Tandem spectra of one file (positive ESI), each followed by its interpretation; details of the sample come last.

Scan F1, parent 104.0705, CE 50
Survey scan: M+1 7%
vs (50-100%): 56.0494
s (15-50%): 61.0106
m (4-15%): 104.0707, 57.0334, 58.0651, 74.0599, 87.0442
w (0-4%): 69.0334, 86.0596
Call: Likely formula C4H9NO2 ([M+H]+, ion C4H10NO2+). (p = 0.86). Retention 10.4 min.
Structure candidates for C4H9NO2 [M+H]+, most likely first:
- (3-aminooxetan-3-yl)methanol, NC1(CO)COC1, p=11%
- none of these, p=89%
Peak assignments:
- 104.0707 C4H10NO2+ precursor
- 87.0442 C4H7O2+ (loss of NH3)
- 74.0599 C3H8NO+ (loss of CH2O)
- 58.0651 C3H8N+ (loss of CH2O2)
- 57.0334 C3H5O+ (loss of CH5NO)
- 56.0494 C3H6N+ (loss of CH4O2)

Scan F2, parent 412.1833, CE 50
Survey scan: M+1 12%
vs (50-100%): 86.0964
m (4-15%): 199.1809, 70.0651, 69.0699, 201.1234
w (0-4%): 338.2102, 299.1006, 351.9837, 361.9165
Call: Tentative composition C15H31N3O8P+. (p = 0.68). Retention 10.3 min.
Peak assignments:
- 201.1234 C9H17N2O3+
- 199.1809 C11H23N2O+
- 86.0964 C5H12N+
- 70.0651 C4H8N+
- 69.0699 C5H9+

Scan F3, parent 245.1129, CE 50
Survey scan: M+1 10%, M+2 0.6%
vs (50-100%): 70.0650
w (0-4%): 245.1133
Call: Likely formula C10H16N2O5 ([M+H]+, ion C10H17N2O5+). Likely class: Carboxylic acids and derivatives. A better scan would help confirm this. (p = 0.74). Retention 10.4 min.
Structure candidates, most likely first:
- Prolylglutamic acid, O=C(O)CCC(NC(=O)C1CCCN1)C(=O)O as [M+H]+, p=25%
- CC(CO)C(N)C(=O)NC(CCC(=O)O)C(=O)O as [M+H-H2O]+ (in silico), p=3%
- none of these, p=72%
Peak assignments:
- 245.1133 C10H17N2O5+ precursor
- 70.0650 C4H8N+

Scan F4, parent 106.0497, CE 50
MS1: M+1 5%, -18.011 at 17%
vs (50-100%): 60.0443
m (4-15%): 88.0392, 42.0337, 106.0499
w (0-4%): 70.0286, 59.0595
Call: Likely SERINE, NC(CO)C(=O)O (C3H7NO3, [M+H]+). Likely class: Carboxylic acids and derivatives. (p = 0.72). Retention 10.4 min.
Structure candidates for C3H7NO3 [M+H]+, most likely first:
- SERINE, NC(CO)C(=O)O, p=72%
- none of these, p=28%
Peak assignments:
- 106.0499 C3H8NO3+ precursor
- 88.0392 C3H6NO2+ (loss of H2O)
- 60.0443 C2H6NO+ (loss of CH2O2)
- 42.0337 C2H4N+ (loss of CH2O2 + H2O)

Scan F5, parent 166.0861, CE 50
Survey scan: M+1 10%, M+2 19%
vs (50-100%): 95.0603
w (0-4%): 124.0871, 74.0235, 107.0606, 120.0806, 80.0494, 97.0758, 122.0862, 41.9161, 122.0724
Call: The ion is C9H12NO2+. A better scan would help confirm this. Some main peaks are unassigned, so the spectrum may be mixed. Retention 10.4 min.

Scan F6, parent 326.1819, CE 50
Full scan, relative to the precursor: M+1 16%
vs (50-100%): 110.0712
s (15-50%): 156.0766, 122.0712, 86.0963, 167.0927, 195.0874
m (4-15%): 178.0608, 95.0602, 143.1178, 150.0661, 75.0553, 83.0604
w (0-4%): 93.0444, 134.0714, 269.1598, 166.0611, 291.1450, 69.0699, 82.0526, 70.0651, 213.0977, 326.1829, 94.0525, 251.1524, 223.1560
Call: [M+H]+ of C14H23N5O4; a weak lead is CCC(C)C(NC(=O)CN)C(=O)NC(Cc1cnc[nH]1)C(=O)O or something close to it. Likely class: Polypeptides. (p = 0.52). Retention 10.4 min.
Structure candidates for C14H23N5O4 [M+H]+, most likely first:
- CCC(C)C(NC(=O)CN)C(=O)NC(Cc1cnc[nH]1)C(=O)O, p=38%
- CC(C)CC(NC(=O)CN)C(=O)NC(Cc1cnc[nH]1)C(=O)O, p=5%
- none of these, p=57%
Peak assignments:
- 326.1829 C14H24N5O4+ precursor
- 195.0874 C8H11N4O2+
- 178.0608 C8H8N3O2+
- 167.0927 C7H11N4O+
- 156.0766 C6H10N3O2+
- 150.0661 C7H8N3O+
- 143.1178 C7H15N2O+
- 122.0712 C6H8N3+
- 110.0712 C5H8N3+
- 95.0602 C5H7N2+
- 86.0963 C5H12N+
- 83.0604 C4H7N2+
- 75.0553 C2H7N2O+

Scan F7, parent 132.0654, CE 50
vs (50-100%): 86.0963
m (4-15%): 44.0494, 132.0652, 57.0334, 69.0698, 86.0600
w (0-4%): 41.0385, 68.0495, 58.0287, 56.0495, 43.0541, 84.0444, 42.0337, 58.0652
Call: The ion is C5H10NO3+. Some main peaks are unassigned, so the spectrum may be mixed. The spectrum may be mixed. Retention 10.4 min.

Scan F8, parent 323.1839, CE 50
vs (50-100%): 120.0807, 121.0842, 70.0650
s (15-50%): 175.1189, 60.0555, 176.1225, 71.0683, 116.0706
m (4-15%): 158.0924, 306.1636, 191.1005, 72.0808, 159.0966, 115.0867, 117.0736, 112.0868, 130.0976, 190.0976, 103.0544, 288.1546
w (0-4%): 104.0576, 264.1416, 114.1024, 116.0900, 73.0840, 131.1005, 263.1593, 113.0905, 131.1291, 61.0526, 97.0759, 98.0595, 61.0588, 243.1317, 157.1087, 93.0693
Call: Low-mass fragments fit 158.0924 C6H12N3O2+, 130.0976 C5H12N3O+, 120.0807 C8H10N+, 116.0706 C5H10NO2+, 115.0867 C5H11N2O+, 112.0868 C5H10N3+, 103.0544 C8H7+, 72.0808 C4H10N+, 70.0650 C4H8N+. Formula: undetermined. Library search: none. The spectrum may be mixed. Retention 10.4 min.

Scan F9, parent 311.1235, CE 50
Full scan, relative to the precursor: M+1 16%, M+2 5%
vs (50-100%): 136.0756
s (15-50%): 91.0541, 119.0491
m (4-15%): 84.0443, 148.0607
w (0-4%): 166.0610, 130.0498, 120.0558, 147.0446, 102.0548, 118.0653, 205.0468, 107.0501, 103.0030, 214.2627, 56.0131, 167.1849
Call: [M+H]+ of C14H18N2O6; probably tyrosylglutamic acid, NC(Cc1ccc(O)cc1)C(=O)NC(CCC(=O)O)C(=O)O or a near isomer. Likely class: Carboxylic acids and derivatives. (p = 0.77). Retention 10.4 min.
Structure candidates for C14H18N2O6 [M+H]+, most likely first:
- tyrosylglutamic acid, NC(Cc1ccc(O)cc1)C(=O)NC(CCC(=O)O)C(=O)O, p=77%
- none of these, p=23%
Peak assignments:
- 148.0607 C5H10NO4+
- 136.0756 C8H10NO+
- 119.0491 C8H7O+
- 91.0541 C7H7+
- 84.0443 C4H6NO+

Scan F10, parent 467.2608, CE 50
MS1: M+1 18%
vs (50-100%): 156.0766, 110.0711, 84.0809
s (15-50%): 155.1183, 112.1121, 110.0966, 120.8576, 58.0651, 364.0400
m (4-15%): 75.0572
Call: Formula candidates: C21H35N6O6+ (70% of fragment height). If right, neutral C21H34N6O6, [M+H]+. Under C21H35N6O6+: fragments: 156.0766 C6H10N3O2+, 155.1183 C8H15N2O+, 112.1121 C7H14N+, 110.0966 C7H12N+, 110.0711 C5H8N3+, 84.0809 C5H10N+, 58.0651 C3H8N+. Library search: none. Retention 10.4 min.

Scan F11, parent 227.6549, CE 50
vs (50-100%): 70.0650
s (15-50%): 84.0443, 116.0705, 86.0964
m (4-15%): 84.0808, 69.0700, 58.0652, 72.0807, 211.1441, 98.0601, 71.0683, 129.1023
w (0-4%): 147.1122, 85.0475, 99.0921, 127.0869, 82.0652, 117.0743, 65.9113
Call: Formula: undetermined. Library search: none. Retention 10.4 min.

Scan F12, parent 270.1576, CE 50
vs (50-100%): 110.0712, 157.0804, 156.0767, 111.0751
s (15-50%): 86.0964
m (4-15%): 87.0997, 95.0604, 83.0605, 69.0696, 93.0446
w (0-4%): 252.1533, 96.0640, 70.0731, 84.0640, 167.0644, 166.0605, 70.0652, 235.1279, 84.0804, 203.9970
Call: Low-mass fragments fit 156.0767 C6H10N3O2+, 110.0712 C5H8N3+, 95.0604 C5H7N2+, 86.0964 C5H12N+, 83.0605 C4H7N2+, 69.0696 C5H9+. Formula: undetermined. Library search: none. The spectrum may be mixed. Retention 10.4 min.

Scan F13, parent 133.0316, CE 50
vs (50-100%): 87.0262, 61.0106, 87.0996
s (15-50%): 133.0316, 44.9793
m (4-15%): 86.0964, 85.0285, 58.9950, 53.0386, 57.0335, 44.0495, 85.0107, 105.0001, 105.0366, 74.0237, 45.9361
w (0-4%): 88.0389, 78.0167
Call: Neutral losses: CH2O2 to 87.0262. Low-mass fragments fit 85.0285 C4H5O2+, 57.0335 C3H5O+, 53.0386 C4H5+. Formula: undetermined. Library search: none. The spectrum may be mixed. Retention 10.3 min.

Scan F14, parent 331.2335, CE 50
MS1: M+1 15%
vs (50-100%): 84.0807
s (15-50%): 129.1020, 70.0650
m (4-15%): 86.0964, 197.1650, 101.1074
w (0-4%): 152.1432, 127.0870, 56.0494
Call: [M+H]+ of C15H30N4O4; a weak lead is Lys-Leu-Ala, CC(C)CC(NC(=O)C(N)CCCCN)C(=O)NC(C)C(=O)O or something close to it. (p = 0.51). Retention 10.4 min.
Structure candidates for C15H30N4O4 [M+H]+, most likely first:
- Lys-Ile-Ala, CCC(C)C(NC(=O)C(N)CCCCN)C(=O)NC(C)C(=O)O, p=18%
- Lys-Leu-Ala, CC(C)CC(NC(=O)C(N)CCCCN)C(=O)NC(C)C(=O)O, p=4%
- none of these, p=78%
Peak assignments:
- 197.1650 C11H21N2O+
- 129.1020 C6H13N2O+
- 101.1074 C5H13N2+
- 86.0964 C5H12N+
- 84.0807 C5H10N+
- 70.0650 C4H8N+

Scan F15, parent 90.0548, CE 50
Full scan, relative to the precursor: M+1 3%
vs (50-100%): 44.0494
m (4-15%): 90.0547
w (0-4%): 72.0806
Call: [M+H]+ of C3H7NO2; best candidate, uncertain: Alanine, CC(N)C(=O)O. Likely class: Carboxylic acids and derivatives. (p = 0.51). Retention 10.4 min.
Structure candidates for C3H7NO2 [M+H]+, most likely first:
- Alanine, CC(N)C(=O)O, p=51%
- Sarcosine, CNCC(=O)O, p=13%
- none of these, p=36%
Peak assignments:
- 90.0547 C3H8NO2+ precursor
- 44.0494 C2H6N+ (loss of CH2O2)

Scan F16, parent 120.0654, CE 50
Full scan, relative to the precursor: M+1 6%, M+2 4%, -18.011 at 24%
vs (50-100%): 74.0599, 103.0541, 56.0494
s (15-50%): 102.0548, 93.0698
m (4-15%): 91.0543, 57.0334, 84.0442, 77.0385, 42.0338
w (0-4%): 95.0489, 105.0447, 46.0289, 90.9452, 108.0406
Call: [M+H]+ of C4H9NO3; best candidate, uncertain: threonine, CC(O)C(N)C(=O)O. Likely class: Carboxylic acids and derivatives. (p = 0.59). Retention 10.4 min.
Structure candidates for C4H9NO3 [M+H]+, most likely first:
- threonine, CC(O)C(N)C(=O)O, p=59%
- O=C(O)CNCCO, p=7%
- none of these, p=34%
Peak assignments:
- 102.0548 C4H8NO2+ (loss of H2O)
- 84.0442 C4H6NO+ (loss of 2 H2O)
- 74.0599 C3H8NO+ (loss of CH2O2)
- 57.0334 C3H5O+ (loss of CH5NO2)
- 56.0494 C3H6N+ (loss of CH2O2 + H2O)
- 42.0338 C2H4N+ (loss of C2H6O3)

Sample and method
Acquired on: Thermo Orbitrap Exploris 240
Run type: pooled QC
Sample metadata: material: Bacterial cells
Study: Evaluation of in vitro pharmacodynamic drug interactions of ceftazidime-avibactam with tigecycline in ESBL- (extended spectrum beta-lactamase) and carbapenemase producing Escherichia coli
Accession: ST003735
